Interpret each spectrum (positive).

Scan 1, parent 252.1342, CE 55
70.0659:100[C4H8N+ loss of C8H10N2O3] 82.0658:3 84.0814:28[C5H10N+ loss of C7H8N2O3] 98.0606:16[C5H8NO+ loss of C7H10N2O2] 100.0761:5[C5H10NO+ loss of C7H8N2O2] 110.0604:3 112.0761:3 125.0712:54[C6H9N2O+ loss of C6H9NO2] 127.0869:8[C6H11N2O+ loss of C6H7NO2] 130.0653:3 153.0661:2 154.0739:20[C7H10N2O2+•] 181.1336:4[C10H17N2O+ loss of C2HNO2] 202.2385:5 202.2502:3 209.1285:8[C11H17N2O2+ loss of HNCO]
Assignment: Tentative composition C12H18N3O3+. Confidence 0.51. It comes off at 8.0 min.

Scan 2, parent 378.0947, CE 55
95.0607:3 178.0780:52[C14H10+•] 179.0860:100[C14H11+ loss of C5H6NNaO6] 180.0892:21 304.8632:2
Assignment: Ion C19H17NNaO6+, likely [M+Na]+ of C19H17NO6; structure open. Class: Fluorenes. Another ion of the same compound would help confirm this. Confidence 0.75. It comes off at 8.0 min.

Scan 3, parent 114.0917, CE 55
55.0551:45[C4H7+ loss of C2H5NO] 56.0140:4[C2H2NO+ loss of C4H10] 60.0451:8[C2H6NO+ loss of C4H6] 69.0706:9[C5H9+ loss of CH3NO] 70.0659:15[C4H8N+ loss of C2H4O] 72.0451:10[C3H6NO+ loss of C3H6] 72.0815:52[C4H10N+ loss of C2H2O] 72.9379:26 79.0549:10[C6H7+ loss of H2O + NH3] 89.0210:3 90.9483:8 96.0814:4[C6H10N+ loss of H2O] 98.0605:68[C5H8NO+ loss of CH4] 114.0917:100[C6H12NO+ precursor]
Assignment: Tentative composition C6H12NO+. May be an in-source fragment. Confidence 0.90. It comes off at 8.0 min.

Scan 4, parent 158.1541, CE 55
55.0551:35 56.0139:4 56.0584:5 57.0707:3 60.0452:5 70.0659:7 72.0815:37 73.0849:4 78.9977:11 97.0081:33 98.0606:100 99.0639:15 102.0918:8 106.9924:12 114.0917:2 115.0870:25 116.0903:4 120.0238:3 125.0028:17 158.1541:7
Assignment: Ion C9H20NO+, likely [M+H]+ of C9H19NO; structure open. Much of the strong signal is not assigned to this ion. The spectrum may be mixed. It comes off at 8.0 min.

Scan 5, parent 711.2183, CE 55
70.0659:5[C4H8N+] 78.0192:4 84.0814:2 101.0237:3 120.0811:4[C8H10N+] 178.0779:41[C14H10+•] 179.0858:100[C14H11+] 180.0891:12 304.8739:3
Assignment: Ion C38H35N2O12+, likely [2M+H]+ of C19H17NO6; structure open. Class: Fluorenes. Another ion of the same compound would help confirm this. Confidence 0.75. It comes off at 8.0 min.

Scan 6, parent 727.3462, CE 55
55.0307:5 57.0097:6 57.9574:7 81.0560:7 125.1207:7 153.1000:50[C6H14N2NaO+] 173.8626:7 178.0779:45[C14H10+•] 179.0862:78[C14H11+] 180.0888:15 203.0073:7[C7H4N2NaO4+] 203.1541:13 203.1656:30[C11H23O3+] 242.8180:7 304.8803:18 375.1681:100[C18H23N4O5+] 376.1717:7 376.4644:8 614.0590:6 700.0033:6
Assignment: Tentative composition C42H48N4NaO6+. Confidence 0.66. It comes off at 8.0 min.

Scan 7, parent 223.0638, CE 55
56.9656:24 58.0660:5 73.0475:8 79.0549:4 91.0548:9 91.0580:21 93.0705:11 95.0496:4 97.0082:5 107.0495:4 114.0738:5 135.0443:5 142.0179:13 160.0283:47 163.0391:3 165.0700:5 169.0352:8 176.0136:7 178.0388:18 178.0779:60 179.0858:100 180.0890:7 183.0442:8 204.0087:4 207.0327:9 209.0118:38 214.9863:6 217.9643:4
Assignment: Small ions: 93.0705 C7H9+, 91.0548 C7H7+. It comes off at 8.1 min.

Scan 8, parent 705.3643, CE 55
72.0815:8[C4H10N+] 97.0081:3 98.0606:7[C5H8NO+] 114.0917:15[C6H12NO+] 115.0869:13[C5H11N2O+] 138.0707:6 157.0974:4 164.0499:15 165.0703:3 171.9918:3 176.0136:12 178.0779:40[C14H10+•] 179.0857:100[C14H11+] 180.0890:10 190.0027:4 191.0607:4[C13H7N2+] 194.0241:3 199.0296:2 243.0558:20
Assignment: Tentative composition C42H49N4O6+. Confidence 0.68. It comes off at 8.1 min.

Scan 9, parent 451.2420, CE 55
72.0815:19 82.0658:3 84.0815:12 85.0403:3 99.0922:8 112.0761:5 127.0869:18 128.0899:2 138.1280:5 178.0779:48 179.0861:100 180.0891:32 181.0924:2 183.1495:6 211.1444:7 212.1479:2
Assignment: Small ions: 127.0869 C6H11N2O+, 99.0922 C5H11N2+, 84.0815 C5H10N+, 72.0815 C4H10N+. It comes off at 8.1 min.

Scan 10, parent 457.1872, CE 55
70.0659:3 110.0717:9[C5H8N3+] 178.0779:56[C14H10+•] 179.0857:100[C14H11+] 180.0891:8
Assignment: Tentative composition C26H25N4O4+. Confidence 0.66. It comes off at 8.1 min.
Candidates for C26H26N4O5 [M+H-H2O]+, with the chance of each: O=C(NC(Cc1cnc[nH]1)C(=O)N1CCCC1C(=O)O)OCC1c2ccccc2-c2ccccc21: 0.30; other: 0.70

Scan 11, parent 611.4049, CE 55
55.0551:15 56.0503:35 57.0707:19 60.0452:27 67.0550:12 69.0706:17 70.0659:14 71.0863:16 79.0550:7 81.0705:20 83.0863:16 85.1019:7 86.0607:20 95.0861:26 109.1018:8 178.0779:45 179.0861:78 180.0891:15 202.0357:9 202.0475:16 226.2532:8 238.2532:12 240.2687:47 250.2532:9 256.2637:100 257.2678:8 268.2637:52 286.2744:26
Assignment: Small ions: 109.1018 C8H13+, 95.0861 C7H11+, 86.0607 C4H8NO+, 85.1019 C6H13+, 83.0863 C6H11+, 81.0705 C6H9+, 79.0550 C6H7+, 71.0863 C5H11+, 70.0659 C4H8N+, 69.0706 C5H9+. It comes off at 8.1 min.

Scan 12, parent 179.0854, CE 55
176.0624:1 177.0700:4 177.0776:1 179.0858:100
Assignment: Ion formula C14H11+; adduct and structure open. May be an in-source fragment. It comes off at 8.2 min.

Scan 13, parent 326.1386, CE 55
60.0512:3 65.9235:3 65.9544:3 65.9600:4 66.0116:3 69.0341:3 86.0607:17[C4H8NO+] 87.0445:3 178.0779:53[C14H10+•] 179.0857:100[C14H11+ loss of C5H9NO4] 180.0894:5 257.9469:3 272.9135:3 304.8632:7 304.8824:7
Assignment: Ion C19H20NO4+, likely [M+H]+ of C19H19NO4; structure open. Class: Fluorenes. Confidence 0.81. It comes off at 8.2 min.
Candidates for C19H19NO4 [M+H]+, with the chance of each: Fmoc-GABA-OH, O=C(O)CCCNC(=O)OCC1c2ccccc2-c2ccccc21: 0.09; CC(CNC(=O)OCC1c2ccccc2-c2ccccc21)C(=O)O: 0.06; other: 0.85

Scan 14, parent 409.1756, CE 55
70.0658:20[C4H8N+] 116.0709:35[C5H10NO2+] 178.0778:45[C14H10+•] 179.0857:100[C14H11+] 180.0890:6
Assignment: [M+H]+ of C23H24N2O5; a weak lead is CC(NC(=O)OCC1c2ccccc2-c2ccccc21)C(=O)N1CCCC1C(=O)O or something close to it. Class: Fluorenes. Confidence 0.52. It comes off at 8.2 min.
Candidates for C23H24N2O5 [M+H]+, with the chance of each: CC(NC(=O)OCC1c2ccccc2-c2ccccc21)C(=O)N1CCCC1C(=O)O: 0.40; other: 0.60

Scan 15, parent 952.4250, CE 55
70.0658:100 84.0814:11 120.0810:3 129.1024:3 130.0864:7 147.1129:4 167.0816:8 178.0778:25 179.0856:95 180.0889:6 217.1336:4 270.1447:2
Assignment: Small ions: 130.0864 C6H12NO2+, 84.0814 C5H10N+, 70.0658 C4H8N+. It comes off at 8.2 min.

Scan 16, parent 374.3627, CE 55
57.0707:27[C4H9+] 58.0661:6[C3H8N+] 62.9147:2 65.9191:3 65.9485:3 65.9664:3 69.0708:3 70.0659:63[C4H8N+] 71.0863:12[C5H11+] 72.0816:2 85.1018:5[C6H13+] 88.0763:81[C4H10NO+] 102.0919:47[C5H12NO+] 132.1024:3 178.0784:3 179.0860:7 202.2561:17 204.0416:3 214.0782:3 268.3000:5 271.0867:8 289.0967:4 304.8783:14 312.3262:100 313.3293:9 356.0349:3 356.3522:8 374.3638:9[C22H48NO3+ precursor]
Assignment: Ion formula C22H48NO3+; adduct and structure open. Confidence 1.00. It comes off at 8.2 min.

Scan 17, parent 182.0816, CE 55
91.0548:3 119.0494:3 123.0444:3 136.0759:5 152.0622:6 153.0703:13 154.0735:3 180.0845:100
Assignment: Tentative composition C9H12NO3+. Much of the strong signal is not assigned to this ion. It comes off at 8.2 min.

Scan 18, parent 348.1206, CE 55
71.0706:11 96.9283:14 178.0700:11 178.0780:47[C14H10+•] 179.0858:100[C14H11+ loss of C5H8NNaO4] 188.0401:16 209.2391:14
Assignment: Ion C19H19NNaO4+, likely [M+Na]+ of C19H19NO4; structure open. Class: Fluorenes. Another ion of the same compound would help confirm this. Confidence 0.76. It comes off at 8.3 min.

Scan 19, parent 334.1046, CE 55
56.9657:2 65.8978:2 70.0659:6[C4H8N+] 71.0693:4 88.0764:6[C4H10NO+] 95.0608:11 112.0875:2 120.0746:2 145.0499:2 165.0699:3 178.0778:57[C14H10+•] 179.0857:100[C14H11+ loss of C4H6NNaO4] 180.0890:5 203.1516:14 234.0636:2 304.8736:10 315.3350:4
Assignment: Tentative composition C18H17NNaO4+. Another ion of the same compound would help confirm this. Confidence 0.83. It comes off at 8.3 min.

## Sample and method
Source: Bacteroides fragilis
Acquired on: Thermo Q-Exactive HF
Preparation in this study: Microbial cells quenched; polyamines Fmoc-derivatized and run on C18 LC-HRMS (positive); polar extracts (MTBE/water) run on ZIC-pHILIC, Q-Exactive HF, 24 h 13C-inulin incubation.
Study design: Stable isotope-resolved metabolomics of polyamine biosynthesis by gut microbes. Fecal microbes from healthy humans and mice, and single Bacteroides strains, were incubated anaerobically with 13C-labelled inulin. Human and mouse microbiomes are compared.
Strain: ATCC 25285
Method: Fmoc-derivatization-LC-HRMS
Time: 24 h
Treatment: 13C-labelled inulin tracer
Material: microbial cells
Data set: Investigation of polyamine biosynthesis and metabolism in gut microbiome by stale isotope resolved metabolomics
